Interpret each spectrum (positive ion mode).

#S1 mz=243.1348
86.096=100 = C5H12N+ (C6H7NO4 lost)
84.044=82 = C4H6NO+ (C7H13NO3 lost)
225.159=74
141.103=69 = C7H13N2O+ (C4H6O3 lost)
113.108=49 = C6H13N2+ (C5H6O4 lost)
197.165=47
84.081=45 = C5H10N+ (C6H9NO4 lost)
152.144=38 = C10H18N+ (CHNO4 lost)
112.075=34
85.038=31
113.034=12 = C4H5N2O2+ (C7H14O2 lost)
226.161=11
129.103=11 = C6H13N2O+ (C5H6O3 lost)
170.104=11
95.050=10 = C6H7O+ (C5H12N2O3 lost)
169.096=9
142.107=9
96.080=9 = C6H10N+ (C5H9NO4 lost)
98.097=8 = C6H12N+ (C5H7NO4 lost)
132.101=7
198.125=6
82.064=6 = C5H8N+ (C6H11NO4 lost)
Interpretation: C11H19N2O4+; most likely C11H18N2O4 as [M+H]+. No structure assigned. Class: Carboxylic acids and derivatives. Estimated probability 0.89. RT 1.4 min.

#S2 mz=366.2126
110.073=100
223.156=49 = C11H19N4O+ (C6H9NO3 lost)
178.135=33 = C10H16N3+ (C7H12N2O4 lost)
138.065=22
136.075=22 = C8H10NO+
102.056=16 = C4H8NO2+
111.076=16
224.157=14
251.150=14 = C12H19N4O2+ (C5H9NO2 lost)
267.085=13
152.079=12
152.056=12 = C5H6N5O+
283.067=12
144.074=10
195.109=10 = C5H15N4O4+ (C12H13N lost)
140.018=10
203.105=9
159.096=9
140.035=9 = C6H6NO3+
248.035=9
217.109=9 = C11H13N4O+ (C6H15NO3 lost)
86.098=9
Interpretation: Best ion formula, uncertain: C17H28N5O4+. Estimated probability 0.58. RT 1.5 min.
Ranked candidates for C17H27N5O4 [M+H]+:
CCC(C)C(NC(=O)C(N)Cc1cnc[nH]1)C(=O)N1CCCC1C(=O)O, p=0.22
CCC(C)C(N)C(=O)NC(Cc1cnc[nH]1)C(=O)N1CCCC1C(=O)O, p=0.08
CC(C)CC(NC(=O)C(N)Cc1cnc[nH]1)C(=O)N1CCCC1C(=O)O, p=0.07
CC(C)CC(NC(=O)C(Cc1cnc[nH]1)NC(=O)C1CCCN1)C(=O)O, p=0.05
CCC(C)C(NC(=O)C(Cc1cnc[nH]1)NC(=O)C1CCCN1)C(=O)O, p=0.04
other, p=0.54

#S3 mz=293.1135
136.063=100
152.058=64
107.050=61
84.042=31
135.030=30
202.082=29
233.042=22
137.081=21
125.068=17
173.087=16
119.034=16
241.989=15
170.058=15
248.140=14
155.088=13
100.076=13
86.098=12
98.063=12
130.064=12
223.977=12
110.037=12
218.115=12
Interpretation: Best ion formula, uncertain: C14H17N2O5+. RT 1.5 min.

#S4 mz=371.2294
130.086=100 = C6H12NO2+
147.113=54 = C6H15N2O2+
371.228=54 = C17H31N4O5+ precursor
197.129=41 = C10H17N2O2+ (C7H14N2O3 lost)
129.103=35 = C6H13N2O+
129.065=32 = C5H9N2O2+
86.096=26 = C5H12N+
84.079=22
189.085=20
191.163=18
320.095=16
154.104=15
248.990=15
138.058=15
143.083=15
155.084=14
342.677=13
127.089=13
295.918=12
110.074=12
254.071=11
109.102=11 = C8H13+
Interpretation: The ion is C17H31N4O5+. This scan alone may not settle the call. Estimated probability 0.96. RT 1.6 min.

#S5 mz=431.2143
280.117=100 = C14H18NO5+ (C4H13N3O3 lost)
234.116=96 = C16H14N2+•
86.060=34 = C4H8NO+
120.080=28 = C8H10N+
318.128=26 = C12H20N3O7+ (C6H11NO lost)
281.120=24
171.081=24 = C12H11O+
262.111=21
131.061=20 = C8H7N2+
191.112=16
132.082=16
197.128=16 = C10H17N2O2+
302.170=15 = C13H24N3O5+ (C5H7NO3 lost)
235.121=15
330.656=15
307.991=15
172.077=14 = C11H10NO+
196.098=13 = C10H14NO3+
431.219=13
205.077=13 = C14H9N2+
276.117=13 = C10H18N3O6+ (C8H13NO2 lost)
366.160=13
Interpretation: Best ion formula, uncertain: C18H31N4O8+. This scan alone may not settle the call. Estimated probability 0.68. RT 1.6 min.
Ranked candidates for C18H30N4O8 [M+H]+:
CCC(C)C(N)C(=O)N1CC(O)CC1C(=O)NCC(=O)NC(CCC(=O)O)C(=O)O (in silico), p=0.10
other, p=0.90

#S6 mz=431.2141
280.120=100 = C14H18NO5+ (C4H13N3O3 lost)
234.112=48 = C13H16NO3+ (C5H15N3O5 lost)
318.127=33
281.122=24
86.061=21 = C4H8NO+
235.117=20
171.075=19
155.080=18
132.084=15
120.082=14
205.087=13 = C12H13O3+
102.057=13
143.084=12
367.111=11
431.208=11
262.108=10
148.058=10
366.150=10
172.081=9
286.071=9
118.047=9
216.096=9
Interpretation: C18H31N4O8+; most likely C18H30N4O8 as [M+H]+. No structure assigned. Class: Carboxylic acids and derivatives. This scan alone may not settle the call. Estimated probability 0.87. RT 1.6 min.
Ranked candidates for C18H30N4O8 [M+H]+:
CCC(C)C(N)C(=O)N1CC(O)CC1C(=O)NCC(=O)NC(CCC(=O)O)C(=O)O (in silico), p=0.12
CC(C)CC(N)C(=O)N1CC(O)CC1C(=O)NCC(=O)NC(CCC(=O)O)C(=O)O (in silico), p=0.03
other, p=0.85

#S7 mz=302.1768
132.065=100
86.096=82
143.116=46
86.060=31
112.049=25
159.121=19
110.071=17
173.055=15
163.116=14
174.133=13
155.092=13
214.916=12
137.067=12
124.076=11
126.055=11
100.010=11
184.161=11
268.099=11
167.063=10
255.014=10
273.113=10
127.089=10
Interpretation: Fragments with one fitting formula: 132.065 C5H10NO3+, 124.076 C7H10NO+, 86.096 C5H12N+, 86.060 C4H8NO+. Commonly read as 86.096 (leucine or isoleucine immonium), though other structures fit. Formula: undetermined. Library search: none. RT 1.7 min.

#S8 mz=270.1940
211.145=100 = C11H19N2O2+ (CH5N3 lost)
183.149=81 = C10H19N2O+ (C2H5N3O lost)
98.060=25 = C5H8NO+ (C7H16N4O lost)
129.100=24
270.193=18 = C12H24N5O2+ precursor
86.096=15 = C5H12N+ (C7H12N4O2 lost)
166.124=13
116.069=11
136.932=9
84.079=9
167.130=9 = C8H15N4+ (C4H9NO2 lost)
184.158=9
141.099=8
86.064=8
95.051=7
121.066=7
136.063=7
252.122=6
95.086=6 = C7H11+ (C5H13N5O2 lost)
243.101=6
168.099=6
181.033=6
Interpretation: C12H24N5O2+; most likely C12H23N5O2 as [M+H]+. No structure assigned. Class: Carboxylic acids and derivatives. This scan alone may not settle the call. Estimated probability 0.91. RT 1.8 min.
Ranked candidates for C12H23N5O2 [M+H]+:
cyclo(L-Leu-Arg), CC(C)CC1NC(=O)C(CCCNC(=N)N)NC1=O, p=0.31
CCC(C)C1NC(=O)C(CCCNC(=N)N)NC1=O (in silico), p=0.06
other, p=0.63

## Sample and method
Source given for the study: multiple bacteria species
Mass spectrometer: maXis
Sample metadata: extract: methanol; medium: fecal culture medium with bile salts; material: bacterial culture; strain: Bacteroides sp. D2; method: polar C18 reverse phase, positive ESI, maXis Q-ToF; time: 72 h anaerobic incubation
Dataset: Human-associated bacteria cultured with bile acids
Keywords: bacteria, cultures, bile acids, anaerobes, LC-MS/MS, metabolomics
